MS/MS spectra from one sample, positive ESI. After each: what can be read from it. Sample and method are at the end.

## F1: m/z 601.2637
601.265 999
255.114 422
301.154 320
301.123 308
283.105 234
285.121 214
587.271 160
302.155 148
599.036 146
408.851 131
C33H37N4O7+; most likely C33H36N4O7 as [M+H]+. No structure assigned. A better scan would help confirm this. Estimated probability 0.86. Elutes at 2.9 min.
Peaks: m/z 255.114 C15H15N2O2+; m/z 301.123 C21H17O2+; m/z 601.265 precursor

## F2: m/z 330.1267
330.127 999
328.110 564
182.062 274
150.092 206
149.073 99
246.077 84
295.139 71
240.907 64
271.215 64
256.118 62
Tentative composition C17H20N3O2S+. Elutes at 2.9 min.

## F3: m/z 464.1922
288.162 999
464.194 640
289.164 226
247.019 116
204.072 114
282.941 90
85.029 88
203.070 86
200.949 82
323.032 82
C23H30NO9+; most likely C23H29NO9 as [M+H]+. No structure assigned. A better scan would help confirm this. Estimated probability 0.90. Elutes at 3.1 min.
Possible structures for C23H29NO9 [M+H]+ (probability): COc1cc(C=CC=CC(=O)N2CCCCC2)ccc1OC1OC(C(=O)O)C(O)C(O)C1O (in silico): 18%; not listed: 82%
Peaks: m/z 85.029 C4H5O2+; m/z 203.070 C12H11O3+; m/z 288.162 C17H22NO3+; m/z 464.194 precursor

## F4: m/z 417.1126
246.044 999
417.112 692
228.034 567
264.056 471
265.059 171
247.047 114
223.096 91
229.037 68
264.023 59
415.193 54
Tentative formulas, best first: C20H21N2O6S+ 0.14. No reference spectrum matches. Elutes at 3.1 min.

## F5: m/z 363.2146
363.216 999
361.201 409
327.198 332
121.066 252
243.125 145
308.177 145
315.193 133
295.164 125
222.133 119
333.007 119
C21H31O5+; most likely C21H30O5 as [M+H]+. No structure assigned. A better scan would help confirm this. Estimated probability 0.80. Elutes at 3.1 min.
Possible structures for C21H30O5 [M+H]+ (probability): 18-hydroxycorticosterone, CC12CCC(=O)C=C1CCC1C2C(O)CC2(CO)C(C(=O)CO)CCC12: 20%; 17,21-dihydroxy-5beta-pregnane-3,11,20-trione, CC12CCC(=O)CC1CCC1C2C(=O)CC2(C)C1CCC2(O)C(=O)CO: 13%; Hydrocortisone, CC12CCC(=O)C=C1CCC1C2C(O)CC2(C)C1CCC2(O)C(=O)CO: 6%; not listed: 61%
Peaks: m/z 121.066 C8H9O+; m/z 243.125 C12H19O5+; m/z 315.193 C20H27O3+ (CH4O2 lost); m/z 327.198 C21H27O3+ (2 H2O lost); m/z 363.216 precursor

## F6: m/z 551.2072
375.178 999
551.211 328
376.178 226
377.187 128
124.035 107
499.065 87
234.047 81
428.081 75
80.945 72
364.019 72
Tentative composition C25H36NaO12+. A better scan would help confirm this. Estimated probability 0.78. Elutes at 3.2 min.
Peaks: m/z 375.178 C19H28NaO6+; m/z 551.211 precursor

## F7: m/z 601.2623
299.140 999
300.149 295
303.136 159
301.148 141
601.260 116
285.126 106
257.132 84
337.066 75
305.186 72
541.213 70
Tentative composition C33H37N4O7+. A better scan would help confirm this. Estimated probability 0.77. Elutes at 3.6 min.
Peaks: m/z 300.149 C20H18N3+; m/z 541.213 C30H29N4O6+ (C3H8O lost); m/z 601.260 precursor

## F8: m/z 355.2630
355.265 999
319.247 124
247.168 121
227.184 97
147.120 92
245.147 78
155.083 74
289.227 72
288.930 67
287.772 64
Tentative composition C24H35O2+. A better scan would help confirm this. Elutes at 3.7 min.

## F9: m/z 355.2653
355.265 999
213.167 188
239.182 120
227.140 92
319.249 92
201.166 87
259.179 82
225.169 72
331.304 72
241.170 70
Tentative composition C24H35O2+. A better scan would help confirm this. Elutes at 3.7 min.

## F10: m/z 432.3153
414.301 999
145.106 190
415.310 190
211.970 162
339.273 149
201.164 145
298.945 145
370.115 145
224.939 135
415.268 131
Tentative composition C26H42NO4+. Estimated probability 0.80. Elutes at 3.8 min.
Peaks: m/z 201.164 C15H21+; m/z 414.301 C26H40NO3+ (H2O lost)

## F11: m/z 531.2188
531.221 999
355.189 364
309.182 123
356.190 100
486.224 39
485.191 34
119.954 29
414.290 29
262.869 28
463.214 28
The ion is C26H36NaO10+. A better scan would help confirm this. Estimated probability 0.95. Elutes at 3.8 min.

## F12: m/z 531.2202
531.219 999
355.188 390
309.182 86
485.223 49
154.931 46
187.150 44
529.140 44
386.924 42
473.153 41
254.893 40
Tentative composition C26H36NaO10+. Estimated probability 0.52. Elutes at 3.8 min.
Peaks: m/z 187.150 C14H19+; m/z 355.188 C20H28NaO4+; m/z 531.219 precursor

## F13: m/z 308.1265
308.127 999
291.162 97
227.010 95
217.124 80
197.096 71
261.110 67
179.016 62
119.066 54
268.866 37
The ion is C17H19NNaO3+. This ion alone may not settle the call. Elutes at 3.9 min.

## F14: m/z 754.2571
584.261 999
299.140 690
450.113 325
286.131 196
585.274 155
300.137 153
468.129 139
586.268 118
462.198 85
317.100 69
Tentative formulas, best first: C34H44NO18+ 0.26. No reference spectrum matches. Elutes at 3.9 min.

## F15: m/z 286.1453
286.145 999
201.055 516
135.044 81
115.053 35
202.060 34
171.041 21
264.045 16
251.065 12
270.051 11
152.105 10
The ion is C17H20NO3+. A better scan would help confirm this. Estimated probability 0.92. Elutes at 3.9 min.
Peaks: m/z 115.053 C9H7+; m/z 135.044 C8H7O2+; m/z 201.055 C12H9O3+ (C5H11N lost); m/z 286.145 precursor

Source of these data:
Organism: Homo sapiens
Acquired on: maXis
Preparation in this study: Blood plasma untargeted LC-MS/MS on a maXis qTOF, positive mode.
Sample: material: blood plasma; time: 240 min after dosing; method: LC-MS/MS positive mode maXis; treatment: probe drugs (omeprazole, dextromethorphan, caffeine, midazolam); clinical group: before antibiotics
Dataset: INN - Drug Metabolism Blood
